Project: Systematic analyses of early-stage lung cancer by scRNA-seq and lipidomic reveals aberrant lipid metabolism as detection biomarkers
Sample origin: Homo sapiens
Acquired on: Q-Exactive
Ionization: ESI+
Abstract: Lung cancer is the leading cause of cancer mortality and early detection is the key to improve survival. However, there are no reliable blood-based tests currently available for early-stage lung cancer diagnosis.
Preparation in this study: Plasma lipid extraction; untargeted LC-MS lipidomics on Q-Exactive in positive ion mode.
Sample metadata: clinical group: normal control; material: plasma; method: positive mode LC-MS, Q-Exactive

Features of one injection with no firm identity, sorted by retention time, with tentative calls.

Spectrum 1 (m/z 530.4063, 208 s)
large (above 20% of base peak):
59.0614, 83.0500 [C5H7O+], 88.1129, 89.1162, 313.1212, 433.1785, 489.2427
small (below 20%):
57.0708 [C4H9+], 71.0864 [C5H11+], 105.0707 [C8H9+], 119.0496 [C8H7O+], 157.1017 [C12H13+], 175.0160, 227.0472, 257.0592, 434.1813, 490.2475, 530.4079 [C29H56NO7+ precursor]
Interpretation: Tentative composition C29H56NO7+.

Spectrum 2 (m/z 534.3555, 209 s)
large (above 20% of base peak):
59.0614, 86.0973 [C5H12N+], 104.1077 [C5H14NO+], 119.0862 [C9H11+], 139.0159 [C3H8O4P+], 198.0897 [C6H17NO4P+], 534.3583 [C27H53NO7P+ precursor]
small (below 20%):
60.0818 [C3H10N+], 83.0501 [C5H7O+], 88.1130 [C5H14N+], 102.1284 [C6H16N+], 251.0480 [C12H12O4P+], 307.1119, 313.1209, 363.1716, 419.2345, 433.1795, 489.2402
Interpretation: Tentative composition C27H53NO7P+. Class: Glycerophospholipids.

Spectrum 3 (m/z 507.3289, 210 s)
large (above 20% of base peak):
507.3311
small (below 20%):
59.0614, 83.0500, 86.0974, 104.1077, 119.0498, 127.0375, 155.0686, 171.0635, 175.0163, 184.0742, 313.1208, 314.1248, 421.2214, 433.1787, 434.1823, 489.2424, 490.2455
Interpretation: Small ions: 104.1077 C5H14NO+, 86.0974 C5H12N+, 59.0614 C2H7N2+. Possible markers: 104.1077 (choline).

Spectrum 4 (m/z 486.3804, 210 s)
large (above 20% of base peak):
59.0614, 71.0865 [C5H11+], 85.1019 [C6H13+], 88.1129, 89.0606, 89.1162, 121.0654 [C8H9O+], 133.0866, 315.1818 [C16H27O6+], 441.3239 [C25H45O6+], 486.3811 [C27H52NO6+ precursor]
small (below 20%):
57.0708 [C4H9+], 91.9271, 91.9332, 165.0913 [C10H13O2+], 177.1124, 291.2330, 359.2093
Interpretation: Tentative composition C27H52NO6+.

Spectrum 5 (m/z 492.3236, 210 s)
large (above 20% of base peak):
57.0709 [C4H9+], 59.0614, 251.0474 [C12H12O4P+], 307.1103 [C16H20O4P+], 321.0297, 363.1731 [C20H28O4P+], 377.0924, 419.2359 [C24H36O4P+], 475.2990 [C28H44O4P+]
small (below 20%):
83.0501 [C5H7O+], 85.0292, 88.1128, 102.1285, 119.0498 [C8H7O+], 308.1129, 364.1764, 433.1553, 476.3024
Interpretation: C28H47NO4P+; most likely C28H43O4P as [M+NH4]+. No structure assigned. Class: Organic phosphoric acids and derivatives.
Chance of each structure for C28H43O4P [M+NH4]+: bis(2,4-ditert-butylphenyl) hydrogen phosphate, CC(C)(C)c1ccc(OP(=O)(O)Oc2ccc(C(C)(C)C)cc2C(C)(C)C)c(C(C)(C)C)c1, p=0.50; bis(3,5-ditert-butylphenyl) hydrogen phosphate, CC(C)(C)c1cc(OP(=O)(O)Oc2cc(C(C)(C)C)cc(C(C)(C)C)c2)cc(C(C)(C)C)c1, p=0.04; bis(2,6-ditert-butylphenyl) hydrogen phosphate, CC(C)(C)c1cccc(C(C)(C)C)c1OP(=O)(O)Oc1c(C(C)(C)C)cccc1C(C)(C)C, p=0.04; bis(2,3-ditert-butylphenyl) hydrogen phosphate, CC(C)(C)c1cccc(OP(=O)(O)Oc2cccc(C(C)(C)C)c2C(C)(C)C)c1C(C)(C)C, p=0.04; none of these, p=0.38

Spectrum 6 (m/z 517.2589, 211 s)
large (above 20% of base peak):
102.1285, 105.0707 [C8H9+], 119.0861 [C9H11+]
small (below 20%):
57.0709 [C4H9+], 59.0614, 103.1318, 119.0495 [C8H7O+], 120.0891, 133.0654 [C9H9O+], 327.2542, 355.2838
Interpretation: Tentative composition C32H37O6+. This ion alone may not settle the call.

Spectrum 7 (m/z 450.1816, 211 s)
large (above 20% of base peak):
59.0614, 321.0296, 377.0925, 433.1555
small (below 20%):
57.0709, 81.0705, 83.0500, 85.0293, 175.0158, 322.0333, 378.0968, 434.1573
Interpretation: Losses from the precursor: NH3 to 433.1555. Formula candidates: C28H24N3O3+ 0.74; C20H28N5O5S+ 0.15. Top candidate: [M+H]+ of C28H23N3O3. Under C28H24N3O3+: fragment formulas: 433.1555 C28H21N2O3+, 377.0925 C24H13N2O3+, 85.0293 C4H5O2+, 83.0500 C5H7O+, 81.0705 C6H9+, 59.0614 C2H7N2+, 57.0709 C4H9+.

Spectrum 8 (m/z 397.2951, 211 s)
large (above 20% of base peak):
59.0613, 71.0864 [C5H11+], 85.1021 [C6H13+], 89.0605, 121.0654 [C8H9O+], 133.0863, 165.0915 [C10H13O2+], 271.1547 [C14H23O5+]
small (below 20%):
57.0708 [C4H9+], 91.9305, 93.0706 [C7H9+], 119.0860 [C9H11+], 177.1127, 183.1021 [C10H15O3+], 209.1179 [C12H17O3+], 247.2062 [C17H27O+], 272.1578, 397.2938 [C23H41O5+ precursor]
Interpretation: Tentatively nonoxynol 4, CCCCCCCCCc1ccc(OCCOCCOCCOCCO)cc1 or a related isomer (C23H40O5, [M+H]+). Class: Phenol ethers.
Chance of each structure for C23H40O5 [M+H]+: CCCCCCC(C)(C)c1ccc(OCCOCCOCCOCCO)cc1, p=0.08; nonoxynol 4, CCCCCCCCCc1ccc(OCCOCCOCCOCCO)cc1, p=0.07; none of these, p=0.85

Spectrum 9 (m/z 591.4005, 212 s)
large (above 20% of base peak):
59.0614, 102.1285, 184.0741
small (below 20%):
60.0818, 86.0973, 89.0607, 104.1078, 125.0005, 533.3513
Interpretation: Small ions: 104.1078 C5H14NO+, 102.1285 C6H16N+, 89.0607 C4H9O2+, 86.0973 C5H12N+, 59.0614 C2H7N2+. Possible markers: 104.1078 (choline). Formula candidates: C33H55N2O7+ 0.23.

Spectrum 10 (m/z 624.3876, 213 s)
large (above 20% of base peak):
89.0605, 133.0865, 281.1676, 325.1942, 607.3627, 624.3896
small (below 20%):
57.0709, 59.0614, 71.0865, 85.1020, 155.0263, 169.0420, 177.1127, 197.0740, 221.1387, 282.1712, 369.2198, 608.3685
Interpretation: Losses from the precursor: NH3 to 607.3627. Small ions: 89.0605 C4H9O2+, 85.1020 C6H13+, 71.0865 C5H11+, 59.0614 C2H7N2+, 57.0709 C4H9+. Possible markers: 89.0605 (polyethylene glycol unit). Formula candidates: C30H59NO10P+ 0.48; C32H54N3O9+ 0.13.

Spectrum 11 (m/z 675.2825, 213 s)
large (above 20% of base peak):
675.2839 [C33H50NaO9P2+ precursor]
small (below 20%):
59.0614, 75.0279, 75.0326, 91.9327, 175.0167, 181.0263, 198.9933, 200.9904, 277.0222, 317.1265, 332.0916, 333.0835, 409.1762, 471.1346, 563.1578 [C25H34NaO9P2+], 618.2216, 619.2207 [C29H42NaO9P2+]
Interpretation: C33H50NaO9P2+; most likely C33H50O9P2 as [M+Na]+. No structure assigned. This ion alone may not settle the call.

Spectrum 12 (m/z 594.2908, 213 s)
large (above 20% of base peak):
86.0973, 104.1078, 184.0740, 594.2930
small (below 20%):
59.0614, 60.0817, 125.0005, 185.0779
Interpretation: Small ions: 104.1078 C5H14NO+, 86.0973 C5H12N+, 60.0817 C3H10N+, 59.0614 C2H7N2+. Possible markers: 104.1078 (choline).

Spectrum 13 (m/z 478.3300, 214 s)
large (above 20% of base peak):
86.0973 [C5H12N+], 163.0160 [C5H8O4P+], 478.3311 [C24H49NO6P+ precursor]
small (below 20%):
57.0709 [C4H9+], 59.0614, 71.0739, 71.0865 [C5H11+], 81.0707 [C6H9+], 85.1021 [C6H13+], 88.1130 [C5H14N+], 95.0865 [C7H11+], 125.0004 [C2H6O4P+], 181.0266 [C5H10O5P+], 184.0741, 337.2747 [C21H37O3+], 419.2568 [C21H40O6P+]
Interpretation: Probably LPC 16:0, C24H50NO7P, as [M+H-H2O]+.

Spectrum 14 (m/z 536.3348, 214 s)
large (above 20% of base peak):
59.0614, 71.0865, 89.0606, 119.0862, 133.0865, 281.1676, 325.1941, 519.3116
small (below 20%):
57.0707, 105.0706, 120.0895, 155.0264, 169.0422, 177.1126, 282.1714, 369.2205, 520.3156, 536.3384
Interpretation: Losses from the precursor: NH3 to 519.3116. Small ions: 119.0862 C9H11+, 105.0706 C8H9+, 89.0606 C4H9O2+, 71.0865 C5H11+, 59.0614 C2H7N2+, 57.0707 C4H9+. Possible markers: 89.0606 (polyethylene glycol unit).

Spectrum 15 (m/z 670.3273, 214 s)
large (above 20% of base peak):
83.0500 [C5H7O+], 181.0266 [C5H10O5P+], 369.1830 [C19H30O5P+], 597.2384 [C29H43O9P2+], 653.3015 [C33H51O9P2+], 654.3047
small (below 20%):
57.0708 [C4H9+], 59.0614, 89.0607, 133.0865, 175.0160 [C6H8O4P+], 187.0168 [C7H8O4P+], 227.0462, 229.0632 [C10H14O4P+], 283.1095 [C14H20O4P+], 283.1653, 313.1209 [C15H22O5P+], 367.1681
Interpretation: C33H54NO9P2+; most likely C33H50O9P2 as [M+NH4]+. No structure assigned.

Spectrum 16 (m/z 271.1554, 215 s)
large (above 20% of base peak):
57.0709 [C4H9+], 89.0606 [C4H9O2+], 121.0655 [C8H9O+], 159.0211, 215.0843
small (below 20%):
91.0549 [C7H7+], 91.9313, 93.0707 [C7H9+], 95.0500 [C6H7O+], 133.0862 [C6H13O3+], 165.0917 [C10H13O2+]
Interpretation: The ion is C14H23O5+. Class: Phenol ethers.

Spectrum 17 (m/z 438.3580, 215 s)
large (above 20% of base peak):
99.0449 [C5H7O2+], 438.3595 [C26H48NO4+ precursor]
small (below 20%):
71.0501 [C4H7O+], 100.0482, 102.1286 [C6H16N+]
Interpretation: Tentatively CCCCCC=CCC=CCCCCCCCC(=O)OC(CC[N+](C)(C)C)CC(=O)O or a related isomer (C26H48NO4, [M]+).
Chance of each structure for C26H48NO4 [M]+: CCCCCC=CCC=CCCCCCCCC(=O)OC(CC[N+](C)(C)C)CC(=O)O, p=0.54; none of these, p=0.46

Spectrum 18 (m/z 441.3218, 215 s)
large (above 20% of base peak):
57.0708 [C4H9+], 59.0614, 71.0865 [C5H11+], 85.1020 [C6H13+], 88.1130, 89.0606, 111.0448 [C6H7O2+], 121.0655 [C8H9O+], 133.0866, 165.0913 [C10H13O2+], 315.1808 [C16H27O6+]
small (below 20%):
91.9316, 93.0706 [C7H9+], 99.0447 [C5H7O2+], 101.0605 [C5H9O2+], 129.0552 [C6H9O3+], 271.1556 [C14H23O5+], 291.2323 [C19H31O2+]
Interpretation: The ion is C25H45O6+. Class: Benzene and substituted derivatives.

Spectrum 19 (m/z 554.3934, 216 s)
large (above 20% of base peak):
184.0739, 496.3416 [C24H51NO7P+]
small (below 20%):
86.0973 [C5H12N+], 125.0004 [C2H6O4P+], 497.3453
Interpretation: C26H57N3O7P+; most likely C26H53N2O7P as [M+NH4]+. No structure assigned.

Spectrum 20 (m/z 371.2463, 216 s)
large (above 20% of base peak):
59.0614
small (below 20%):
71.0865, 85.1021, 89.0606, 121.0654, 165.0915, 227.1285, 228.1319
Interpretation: Small ions: 89.0606 C4H9O2+, 71.0865 C5H11+, 59.0614 C2H7N2+.

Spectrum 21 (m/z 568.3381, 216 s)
large (above 20% of base peak):
59.0614, 86.0973 [C5H12N+], 104.1078 [C5H14NO+], 146.9824 [C2H5NaO4P+], 184.0739, 509.2663 [C25H43NaO7P+], 568.3405 [C28H52NNaO7P+ precursor]
small (below 20%):
60.0816 [C3H10N+], 67.0551 [C5H7+], 91.9314, 102.1285 [C6H16N+], 363.2924, 510.2705
Interpretation: A weak lead: LPC 20:3, C28H52NO7P, [M+Na]+.

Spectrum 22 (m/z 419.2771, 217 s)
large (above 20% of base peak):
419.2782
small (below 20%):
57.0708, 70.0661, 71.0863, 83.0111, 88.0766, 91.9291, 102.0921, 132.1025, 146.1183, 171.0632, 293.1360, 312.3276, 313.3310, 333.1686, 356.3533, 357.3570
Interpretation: Small ions: 88.0766 C4H10NO+, 71.0863 C5H11+, 70.0661 C4H8N+, 57.0708 C4H9+. Possible markers: 70.0661 (proline immonium).

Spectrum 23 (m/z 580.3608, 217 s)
large (above 20% of base peak):
89.0606, 133.0865, 281.1675 [C17H26ClO+], 325.1941, 563.3367 [C29H52ClO8+], 580.3666 [C29H55ClNO8+ precursor]
small (below 20%):
57.0709 [C4H9+], 59.0614, 71.0864 [C5H11+], 85.1020 [C6H13+], 104.1078, 116.1440, 155.0264 [C8H8ClO+], 169.0420 [C9H10ClO+], 177.1128, 282.1710, 369.2197, 564.3392
Interpretation: Tentative composition C29H55ClNO8+.
Chance of each structure for C29H51ClO8 [M+NH4]+: CCCCCCCCCc1ccc(OCCOCCOCCOCCOCCOCCOCCO)c(Cl)c1 (in silico), p=0.18; none of these, p=0.82

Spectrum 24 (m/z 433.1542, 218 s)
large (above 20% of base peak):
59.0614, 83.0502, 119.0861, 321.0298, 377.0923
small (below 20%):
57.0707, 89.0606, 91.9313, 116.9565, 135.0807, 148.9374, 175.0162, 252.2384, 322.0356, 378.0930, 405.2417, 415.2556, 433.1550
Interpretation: Losses from the precursor: C4H8 to 377.0923. Small ions: 119.0861 C9H11+, 89.0606 C4H9O2+, 59.0614 C2H7N2+, 57.0707 C4H9+. Formula candidates: C20H25N4O5S+ 0.15.

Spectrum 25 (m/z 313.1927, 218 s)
large (above 20% of base peak):
159.0211 [C6H8O3P+], 215.0838 [C10H16O3P+]
small (below 20%):
57.0709 [C4H9+], 95.0500, 95.0861 [C7H11+], 160.0246, 216.0880, 220.1252, 235.1484 [C11H24O3P+], 271.1470 [C14H24O3P+]
Interpretation: C17H30O3P+; most likely C17H29O3P as [M+H]+. No structure assigned. Class: Benzene and substituted derivatives.
